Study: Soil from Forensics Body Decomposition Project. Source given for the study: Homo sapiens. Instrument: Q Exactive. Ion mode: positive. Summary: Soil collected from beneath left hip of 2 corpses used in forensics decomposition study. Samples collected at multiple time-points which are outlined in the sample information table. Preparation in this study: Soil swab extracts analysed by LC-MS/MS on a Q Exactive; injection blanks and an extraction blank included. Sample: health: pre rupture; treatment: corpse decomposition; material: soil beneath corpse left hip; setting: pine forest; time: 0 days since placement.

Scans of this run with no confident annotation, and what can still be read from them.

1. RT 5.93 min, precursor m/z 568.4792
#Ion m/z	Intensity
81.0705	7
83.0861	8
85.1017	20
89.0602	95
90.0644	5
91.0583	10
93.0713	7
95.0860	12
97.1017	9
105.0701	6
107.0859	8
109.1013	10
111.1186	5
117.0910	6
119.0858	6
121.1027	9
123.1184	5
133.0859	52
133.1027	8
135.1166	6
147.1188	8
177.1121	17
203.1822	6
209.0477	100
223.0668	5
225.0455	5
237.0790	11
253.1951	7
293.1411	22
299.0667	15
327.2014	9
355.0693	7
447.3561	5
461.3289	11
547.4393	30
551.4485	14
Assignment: Ion formula probably C30H66NO8+. The call may need more than this one scan.

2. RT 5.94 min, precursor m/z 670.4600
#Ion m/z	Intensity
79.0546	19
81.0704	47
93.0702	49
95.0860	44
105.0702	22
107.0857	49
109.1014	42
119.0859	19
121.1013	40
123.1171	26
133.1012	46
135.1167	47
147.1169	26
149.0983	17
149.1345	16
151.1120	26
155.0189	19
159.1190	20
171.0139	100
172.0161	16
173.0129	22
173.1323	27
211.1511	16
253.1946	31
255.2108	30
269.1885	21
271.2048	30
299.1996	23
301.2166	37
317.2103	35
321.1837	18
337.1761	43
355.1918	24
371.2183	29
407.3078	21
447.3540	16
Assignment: Low-mass fragments fit 173.1323 C13H17+, 151.1120 C10H15O+, 147.1169 C11H15+, 135.1167 C10H15+, 123.1171 C9H15+, 119.0859 C9H11+, 109.1014 C8H13+, 107.0857 C8H11+, 105.0702 C8H9+, 95.0860 C7H11+, 93.0702 C7H9+, 81.0704 C6H9+, 79.0546 C6H7+. Formula: undetermined. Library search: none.

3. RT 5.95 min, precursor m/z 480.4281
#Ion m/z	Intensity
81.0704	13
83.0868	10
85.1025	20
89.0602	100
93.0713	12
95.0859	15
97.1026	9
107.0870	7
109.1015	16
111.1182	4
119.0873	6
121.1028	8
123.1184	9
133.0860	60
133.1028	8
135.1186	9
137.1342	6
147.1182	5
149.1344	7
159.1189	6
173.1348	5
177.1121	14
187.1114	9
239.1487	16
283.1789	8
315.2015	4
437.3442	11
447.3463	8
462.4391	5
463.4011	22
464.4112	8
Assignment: [M+NH4]+ of C26H54O6; a weak lead is 2-[2-[2-[2-(2-hexadecoxyethoxy)ethoxy]ethoxy]ethoxy]ethanol, CCCCCCCCCCCCCCCCOCCOCCOCCOCCOCCO or something close to it. Class: Organooxygen compounds. (p = 0.52).
Peak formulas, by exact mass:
  m/z 81.0704 C6H9+
  m/z 95.0859 C7H11+
  m/z 109.1015 C8H13+
  m/z 239.1487 C10H23O6+
  m/z 463.4011 C26H55O6+ loss of NH3
Structure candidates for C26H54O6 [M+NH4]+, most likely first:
  2-[2-[2-[2-(2-hexadecoxyethoxy)ethoxy]ethoxy]ethoxy]ethanol, CCCCCCCCCCCCCCCCOCCOCCOCCOCCOCCO: 34%
  other: 66%

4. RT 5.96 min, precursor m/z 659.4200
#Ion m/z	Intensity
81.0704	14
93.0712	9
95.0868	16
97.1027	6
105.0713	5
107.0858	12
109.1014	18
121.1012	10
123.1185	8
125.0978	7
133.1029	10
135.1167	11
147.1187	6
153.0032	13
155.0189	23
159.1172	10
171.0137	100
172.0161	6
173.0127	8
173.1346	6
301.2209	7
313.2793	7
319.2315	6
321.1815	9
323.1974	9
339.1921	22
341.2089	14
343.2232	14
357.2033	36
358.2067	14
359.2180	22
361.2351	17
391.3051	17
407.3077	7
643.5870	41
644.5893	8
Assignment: Low-mass fragments fit 159.1172 C12H15+, 135.1167 C10H15+, 109.1014 C8H13+, 107.0858 C8H11+, 81.0704 C6H9+. Formula: undetermined. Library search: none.

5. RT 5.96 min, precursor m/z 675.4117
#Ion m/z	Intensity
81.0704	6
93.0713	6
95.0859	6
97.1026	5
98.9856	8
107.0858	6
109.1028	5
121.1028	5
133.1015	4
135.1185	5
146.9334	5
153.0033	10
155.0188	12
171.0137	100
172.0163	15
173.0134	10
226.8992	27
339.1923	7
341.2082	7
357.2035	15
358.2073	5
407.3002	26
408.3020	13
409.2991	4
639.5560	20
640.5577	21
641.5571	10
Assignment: Low-mass fragments fit 107.0858 C8H11+, 95.0859 C7H11+, 81.0704 C6H9+. Formula: undetermined. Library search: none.

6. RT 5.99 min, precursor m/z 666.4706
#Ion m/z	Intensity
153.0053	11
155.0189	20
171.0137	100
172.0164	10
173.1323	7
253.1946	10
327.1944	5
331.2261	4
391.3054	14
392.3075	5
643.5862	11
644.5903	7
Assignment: Ion C41H64NO6+, likely [M+NH4]+ of C41H60O6; structure open. Some main peaks are unassigned, so the spectrum may be mixed.

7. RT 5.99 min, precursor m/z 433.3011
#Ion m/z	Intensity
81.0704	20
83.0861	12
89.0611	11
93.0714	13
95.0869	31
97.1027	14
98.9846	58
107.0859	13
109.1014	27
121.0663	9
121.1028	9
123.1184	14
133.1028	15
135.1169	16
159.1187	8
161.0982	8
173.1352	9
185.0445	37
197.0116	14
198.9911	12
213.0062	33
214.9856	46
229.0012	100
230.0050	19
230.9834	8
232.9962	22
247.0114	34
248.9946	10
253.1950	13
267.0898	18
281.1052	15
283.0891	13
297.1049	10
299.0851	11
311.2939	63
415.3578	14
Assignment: Low-mass fragments fit 135.1169 C10H15+, 109.1014 C8H13+, 107.0859 C8H11+, 83.0861 C6H11+, 81.0704 C6H9+. Formula: undetermined. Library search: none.

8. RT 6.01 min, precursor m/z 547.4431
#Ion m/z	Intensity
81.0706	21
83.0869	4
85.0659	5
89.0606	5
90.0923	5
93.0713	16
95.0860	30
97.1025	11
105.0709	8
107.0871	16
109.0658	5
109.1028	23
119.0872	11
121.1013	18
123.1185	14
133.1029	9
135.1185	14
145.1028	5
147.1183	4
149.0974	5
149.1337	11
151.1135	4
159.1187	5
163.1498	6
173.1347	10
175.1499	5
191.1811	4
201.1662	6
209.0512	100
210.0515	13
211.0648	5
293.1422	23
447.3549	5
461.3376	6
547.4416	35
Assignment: Low-mass fragments fit 95.0860 C7H11+, 89.0606 C4H9O2+, 81.0706 C6H9+. Formula: undetermined. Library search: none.
